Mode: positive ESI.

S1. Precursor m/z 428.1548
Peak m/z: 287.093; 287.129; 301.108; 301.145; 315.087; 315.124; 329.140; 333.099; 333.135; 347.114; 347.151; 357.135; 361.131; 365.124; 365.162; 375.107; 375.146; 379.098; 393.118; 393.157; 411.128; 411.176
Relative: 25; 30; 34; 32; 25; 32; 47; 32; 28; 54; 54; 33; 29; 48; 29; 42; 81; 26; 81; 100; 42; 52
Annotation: C19H26NO10+; most likely C19H22O10 as [M+NH4]+. No structure assigned. Observed at 289 s.

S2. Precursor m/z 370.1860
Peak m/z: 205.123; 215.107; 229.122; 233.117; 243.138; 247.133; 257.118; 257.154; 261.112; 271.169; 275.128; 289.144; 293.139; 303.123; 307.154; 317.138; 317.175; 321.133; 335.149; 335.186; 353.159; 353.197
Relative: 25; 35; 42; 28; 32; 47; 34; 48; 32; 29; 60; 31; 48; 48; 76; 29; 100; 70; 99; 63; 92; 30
annotation: C13H17O2+; -; C15H17O2+; C14H17O3+; C16H19O2+; C15H19O3+; C16H17O3+; C17H21O2+; C15H17O4+; -; C16H19O4+ (loss of C2H9NO3); C17H21O4+ (loss of CH7NO3); C16H21O5+ (loss of C2H7NO2); C17H19O5+ (loss of CH9NO2); C17H23O5+ (loss of CH5NO2); C18H21O5+ (loss of 2 H2O + NH3); -; C17H21O6+ (loss of CH7NO); C18H23O6+ (loss of H2O + NH3); -; C18H25O7+ (loss of NH3); -
Annotation: C18H28NO7+; most likely C18H24O7 as [M+NH4]+. No structure assigned. Estimated probability 0.97. Observed at 416 s.

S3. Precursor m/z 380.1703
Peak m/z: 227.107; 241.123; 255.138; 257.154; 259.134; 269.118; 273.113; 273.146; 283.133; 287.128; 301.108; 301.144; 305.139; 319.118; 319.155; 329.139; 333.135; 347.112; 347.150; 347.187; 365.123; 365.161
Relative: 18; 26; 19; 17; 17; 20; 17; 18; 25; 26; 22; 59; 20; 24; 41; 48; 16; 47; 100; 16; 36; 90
annotation: C15H15O2+; C16H17O2+; C17H19O2+; C17H21O2+; C16H19O3+; C17H17O3+; C16H17O4+; -; C18H19O3+ (loss of CH7NO4); C17H19O4+ (loss of C2H7NO3); C17H17O5+ (loss of C2H9NO2); C18H21O4+ (loss of CH5NO3); C17H21O5+ (loss of C2H5NO2); C17H19O6+ (loss of C2H7NO); C18H23O5+ (loss of CH3NO2); -; -; -; -; -; -; -
Annotation: Ion formula C19H26NO7+; adduct and structure open. Another ion of the same compound would help confirm this. Estimated probability 0.90. Observed at 339 s.

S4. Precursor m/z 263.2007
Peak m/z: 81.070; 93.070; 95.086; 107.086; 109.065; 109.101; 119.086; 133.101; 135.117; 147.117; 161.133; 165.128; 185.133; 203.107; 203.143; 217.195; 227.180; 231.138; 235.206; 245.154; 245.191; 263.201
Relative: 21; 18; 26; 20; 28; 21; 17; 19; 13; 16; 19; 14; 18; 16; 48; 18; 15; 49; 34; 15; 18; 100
annotation: C6H9+; C7H9+; C7H11+; C8H11+; C7H9O+; C8H13+; C9H11+; C10H13+; C10H15+; C11H15+; C12H17+; C11H17O+ (loss of C6H10O); C14H17+ (loss of C3H10O2); -; C14H19O+ (loss of C3H8O); C16H25+ (loss of CH2O2); C17H23+ (loss of 2 H2O); -; C16H27O+ (loss of CO); -; C17H25O+ (loss of H2O); precursor
Annotation: Ion formula C17H27O2+; adduct and structure open. Possibly formed in the source. Estimated probability 1.00. Observed at 558 s.

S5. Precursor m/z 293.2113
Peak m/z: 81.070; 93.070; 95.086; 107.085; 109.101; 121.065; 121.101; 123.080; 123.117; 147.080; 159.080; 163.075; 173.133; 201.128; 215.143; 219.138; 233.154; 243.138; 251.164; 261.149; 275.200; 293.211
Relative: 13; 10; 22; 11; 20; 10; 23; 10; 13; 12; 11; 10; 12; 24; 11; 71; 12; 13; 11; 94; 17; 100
annotation: C6H9+; C7H9+; C7H11+; C8H11+; C8H13+; C8H9O+; C9H13+; C8H11O+; C9H15+; C10H11O+; C11H11O+; C10H11O2+; C13H17+; -; C15H19O+ (loss of C3H10O2); C14H19O2+ (loss of C4H10O); C15H21O2+ (loss of C3H8O); -; C15H23O3+ (loss of C3H6); -; C18H27O2+ (loss of H2O); precursor
Annotation: Ion formula C18H29O3+; adduct and structure open. Estimated probability 1.00. Observed at 584 s.

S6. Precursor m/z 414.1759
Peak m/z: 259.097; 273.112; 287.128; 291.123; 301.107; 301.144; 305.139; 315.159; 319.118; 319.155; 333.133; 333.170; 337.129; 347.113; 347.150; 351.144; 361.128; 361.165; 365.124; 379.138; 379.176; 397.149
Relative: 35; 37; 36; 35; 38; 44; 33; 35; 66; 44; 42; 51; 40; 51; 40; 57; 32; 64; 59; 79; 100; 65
annotation: -; C16H17O4+; C17H19O4+; C16H19O5+; C17H17O5+; C18H21O4+; C17H21O5+; -; C17H19O6+ (loss of C2H9NO3); C18H23O5+ (loss of CH5NO4); C18H21O6+ (loss of CH7NO3); -; C17H21O7+ (loss of C2H7NO2); C18H19O7+ (loss of CH9NO2); -; C18H23O7+ (loss of CH5NO2); C19H21O7+ (loss of 2 H2O + NH3); -; C18H21O8+ (loss of CH7NO); -; -; C19H25O9+ (loss of NH3)
Annotation: C19H28NO9+; most likely C19H24O9 as [M+NH4]+. No structure assigned. Estimated probability 0.98. Observed at 366 s.

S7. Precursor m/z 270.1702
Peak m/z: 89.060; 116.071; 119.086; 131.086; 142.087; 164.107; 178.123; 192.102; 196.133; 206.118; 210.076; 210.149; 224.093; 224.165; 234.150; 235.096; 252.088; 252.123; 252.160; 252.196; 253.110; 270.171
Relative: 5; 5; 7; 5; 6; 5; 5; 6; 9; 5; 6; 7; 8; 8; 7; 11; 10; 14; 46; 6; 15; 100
annotation: -; C5H10NO2+; C9H11+; C10H11+; C7H12NO2+; C10H14NO+; C11H16NO+ (loss of C3H8O3); C11H14NO2+ (loss of C3H10O2); C11H18NO2+ (loss of C3H6O2); C12H16NO2+ (loss of C2H8O2); -; C12H20NO2+ (loss of C2H4O2); -; C13H22NO2+ (loss of CH2O2); -; -; -; -; C14H22NO3+ (loss of H2O); -; -; precursor
Annotation: Tentative composition C14H24NO4+. Estimated probability 0.90. Observed at 216 s.

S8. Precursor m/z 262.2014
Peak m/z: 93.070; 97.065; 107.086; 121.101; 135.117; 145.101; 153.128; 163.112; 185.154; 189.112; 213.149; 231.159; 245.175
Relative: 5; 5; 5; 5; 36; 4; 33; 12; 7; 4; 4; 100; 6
annotation: C7H9+; C6H9O+; C8H11+; C9H13+; C10H15+; C11H13+; C10H17O+; C11H15O+ (loss of C2H13NO3); C11H21O2+ (loss of C2H7NO2); C9H17O4+ (loss of C4H11N); C12H21O3+ (loss of CH7NO); C12H23O4+ (loss of CH5N); C13H25O4+ (loss of NH3)
Annotation: [M+NH4]+ of C13H24O4; best candidate, uncertain: Dimethyl undecanedioate, COC(=O)CCCCCCCCCC(=O)OC. Estimated probability 0.52. Observed at 582 s.
Chance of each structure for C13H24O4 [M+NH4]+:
- Dimethyl undecanedioate, COC(=O)CCCCCCCCCC(=O)OC (0.52)
- Brassylic acid, O=C(O)CCCCCCCCCCCC(=O)O (0.03)
- 12-methoxy-12-oxododecanoic acid, COC(=O)CCCCCCCCCCC(=O)O (0.03)
- not listed (0.42)

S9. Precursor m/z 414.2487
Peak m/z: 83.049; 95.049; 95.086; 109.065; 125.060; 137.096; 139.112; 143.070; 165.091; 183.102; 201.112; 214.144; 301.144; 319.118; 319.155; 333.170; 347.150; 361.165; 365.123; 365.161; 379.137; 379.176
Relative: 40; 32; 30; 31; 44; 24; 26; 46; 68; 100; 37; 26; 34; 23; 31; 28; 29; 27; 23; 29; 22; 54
annotation: C5H7O+; C6H7O+; C7H11+; C7H9O+; C7H9O2+; C9H13O+; C9H15O+; C7H11O3+; C10H13O2+; C10H15O3+; C10H17O4+; C11H20NO3+; C18H21O4+; -; C18H23O5+ (loss of C3H13NO2); C19H25O5+ (loss of C2H11NO2); -; -; -; -; -; -
Annotation: C21H36NO7+; most likely C21H35NO7 as [M+H]+. No structure assigned. Estimated probability 0.85. Observed at 406 s.

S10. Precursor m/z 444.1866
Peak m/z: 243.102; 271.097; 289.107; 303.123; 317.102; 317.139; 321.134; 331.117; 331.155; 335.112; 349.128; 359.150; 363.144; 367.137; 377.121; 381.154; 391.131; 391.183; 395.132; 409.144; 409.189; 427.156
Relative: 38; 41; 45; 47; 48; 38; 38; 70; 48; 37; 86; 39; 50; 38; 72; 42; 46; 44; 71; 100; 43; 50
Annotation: Ion formula C20H30NO10+; adduct and structure open. Observed at 360 s.

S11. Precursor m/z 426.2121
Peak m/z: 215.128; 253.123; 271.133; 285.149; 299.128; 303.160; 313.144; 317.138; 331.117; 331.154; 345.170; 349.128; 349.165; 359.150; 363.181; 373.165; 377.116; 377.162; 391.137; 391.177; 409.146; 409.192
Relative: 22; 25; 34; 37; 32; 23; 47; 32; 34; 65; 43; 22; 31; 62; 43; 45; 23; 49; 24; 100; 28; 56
annotation: C11H19O4+; -; -; C18H21O3+; C18H19O4+; C18H23O4+; C19H21O4+; C18H21O5+; C18H19O6+ (loss of C3H13NO2); C19H23O5+ (loss of C2H9NO3); C20H25O5+ (loss of CH7NO3); C18H21O7+ (loss of C3H11NO); C19H25O6+ (loss of C2H7NO2); C20H23O6+ (loss of CH9NO2); C20H27O6+ (loss of CH5NO2); C21H25O6+ (loss of 2 H2O + NH3); -; -; -; -; -; -
Annotation: C21H32NO8+; most likely C21H28O8 as [M+NH4]+. No structure assigned. Estimated probability 0.98. Observed at 409 s.

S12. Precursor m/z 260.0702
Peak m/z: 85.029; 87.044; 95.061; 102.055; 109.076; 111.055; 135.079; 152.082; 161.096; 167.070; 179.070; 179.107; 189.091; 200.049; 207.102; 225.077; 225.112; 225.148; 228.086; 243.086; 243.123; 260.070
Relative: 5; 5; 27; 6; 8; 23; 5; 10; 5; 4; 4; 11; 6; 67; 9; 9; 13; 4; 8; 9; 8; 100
annotation: C4H5O2+; C4H7O2+; C5H7N2+; C4H8NO2+; C6H9N2+; C5H7N2O+; -; C7H10N3O+; -; -; -; -; -; C7H10N3O2S+ (loss of C2H4O2); -; -; -; -; -; -; -; precursor
Annotation: C9H14N3O4S+; most likely C9H13N3O4S as [M+H]+. No structure assigned. Likely class: Carboxylic acids and derivatives. Estimated probability 0.87. Observed at 233 s.

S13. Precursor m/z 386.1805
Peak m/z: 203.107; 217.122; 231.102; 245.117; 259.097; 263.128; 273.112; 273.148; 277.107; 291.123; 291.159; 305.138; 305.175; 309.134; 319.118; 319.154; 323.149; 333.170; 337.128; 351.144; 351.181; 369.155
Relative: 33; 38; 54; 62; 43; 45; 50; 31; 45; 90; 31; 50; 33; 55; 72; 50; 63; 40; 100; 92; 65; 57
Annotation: Losses from the precursor: NH3 to 369.155, H2O + NH3 to 351.144. Tentative formulas, best first: C18H28NO8+ (score 0.81, explains 85%). Top candidate: [M+NH4]+ of C18H24O8. Assuming C18H28NO8+: assigned ions: 369.155 C18H25O8+, 351.144 C18H23O7+, 337.128 C17H21O7+, 323.149 C17H23O6+, 319.118 C17H19O6+, 309.134 C16H21O6+, 305.138 C17H21O5+, 291.159 C17H23O4+, 291.123 C16H19O5+, 277.107 C15H17O5+, 273.148 C17H21O3+, 273.112 C16H17O4+, 263.128 C15H19O4+, 259.097 C15H15O4+, 245.117 C15H17O3+, 217.122 C14H17O2+, 203.107 C13H15O2+. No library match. Observed at 406 s.

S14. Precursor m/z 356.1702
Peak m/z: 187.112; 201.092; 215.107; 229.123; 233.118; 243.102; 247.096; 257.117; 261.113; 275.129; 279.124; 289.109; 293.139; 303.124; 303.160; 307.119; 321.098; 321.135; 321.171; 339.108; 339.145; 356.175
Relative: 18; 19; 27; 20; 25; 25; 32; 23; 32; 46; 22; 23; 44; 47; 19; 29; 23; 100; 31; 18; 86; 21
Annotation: C17H26NO7+; most likely C17H22O7 as [M+NH4]+. No structure assigned. Observed at 325 s.

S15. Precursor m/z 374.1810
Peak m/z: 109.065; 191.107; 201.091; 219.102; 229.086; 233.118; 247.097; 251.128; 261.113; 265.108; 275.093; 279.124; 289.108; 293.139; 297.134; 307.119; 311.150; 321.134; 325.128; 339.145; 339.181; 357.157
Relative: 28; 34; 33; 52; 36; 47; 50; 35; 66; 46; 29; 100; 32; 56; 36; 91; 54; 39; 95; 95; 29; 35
annotation: C7H9O+; C12H15O2+; C13H13O2+; -; C14H13O3+; C14H17O3+; C14H15O4+; C14H19O4+; C15H17O4+; C14H17O5+; C15H15O5+ (loss of C2H13NO3); -; C16H17O5+ (loss of CH11NO3); C16H21O5+ (loss of CH7NO3); C15H21O6+ (loss of C2H7NO2); C16H19O6+ (loss of CH9NO2); C16H23O6+ (loss of CH5NO2); C17H21O6+ (loss of 2 H2O + NH3); C16H21O7+ (loss of CH7NO); -; -; -
Annotation: C17H28NO8+; most likely C17H24O8 as [M+NH4]+. No structure assigned. Estimated probability 0.99. Observed at 385 s.

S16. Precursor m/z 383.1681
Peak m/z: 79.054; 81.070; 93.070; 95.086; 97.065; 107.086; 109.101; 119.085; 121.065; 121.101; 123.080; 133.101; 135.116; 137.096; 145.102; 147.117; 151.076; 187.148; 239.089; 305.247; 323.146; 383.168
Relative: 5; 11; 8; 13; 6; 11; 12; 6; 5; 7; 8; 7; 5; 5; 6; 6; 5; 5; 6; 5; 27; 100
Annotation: By mass alone: 151.076 C9H11O2+, 147.117 C11H15+, 137.096 C9H13O+, 133.101 C10H13+, 123.080 C8H11O+, 121.101 C9H13+, 121.065 C8H9O+, 119.085 C9H11+, 109.101 C8H13+, 107.086 C8H11+, 97.065 C6H9O+, 95.086 C7H11+, 93.070 C7H9+, 81.070 C6H9+, 79.054 C6H7+. No formula scored well. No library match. Observed at 590 s.

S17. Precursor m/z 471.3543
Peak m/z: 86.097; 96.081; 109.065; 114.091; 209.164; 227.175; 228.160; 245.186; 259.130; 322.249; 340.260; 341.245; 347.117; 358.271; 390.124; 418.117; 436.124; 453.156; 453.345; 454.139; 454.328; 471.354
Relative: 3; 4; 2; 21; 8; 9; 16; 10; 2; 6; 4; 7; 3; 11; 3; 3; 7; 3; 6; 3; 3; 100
annotation: C5H12N+ (*CCCCCN); C6H10N+; C7H9O+; C6H12NO+ (*C(=O)CCCCCN); C12H21N2O+; C12H23N2O2+ (*C(=O)CCCCCNC(=O)CCCCCN); C12H22NO3+ (*CCCCCC(=O)NCCCCCC(=O)O); C12H25N2O3+ (*NCCCCCC(=O)NCCCCCC(=O)O); -; C18H32N3O2+; C18H34N3O3+ (*C(=O)CCCCCNC(=O)CCCCCNC(=O)CCCCCN); -; -; C18H36N3O4+ (*NCCCCCC(=O)NCCCCCC(=O)NCCCCCC(=O)O); -; -; -; -; C24H45N4O4+ (loss of H2O); -; C24H44N3O5+ (loss of NH3); precursor
Annotation: [M+H]+ of C24H46N4O5, probably NCCCCCC(=O)NCCCCCC(=O)NCCCCCC(=O)NCCCCCC(=O)O. Likely class: Fatty Acyls. Estimated probability 0.74. Observed at 244 s.
Chance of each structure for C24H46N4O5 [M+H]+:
- NCCCCCC(=O)NCCCCCC(=O)NCCCCCC(=O)NCCCCCC(=O)O (0.74)
- not listed (0.26)

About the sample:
Source given for the study: environmental samples
Study design: Interlaboratory comparison of LC-MS/MS analysis of marine dissolved organic matter (PPL solid-phase extracted) and algae extracts. Several labs analysed the same sample set: seawater DOM (M), algae extract (A) and algae-DOM mixtures (A5M, A15M, A45M).
Material: algae extract 5% in marine DOM
Method: laboratory 1
Extract: PPL solid-phase extraction
Data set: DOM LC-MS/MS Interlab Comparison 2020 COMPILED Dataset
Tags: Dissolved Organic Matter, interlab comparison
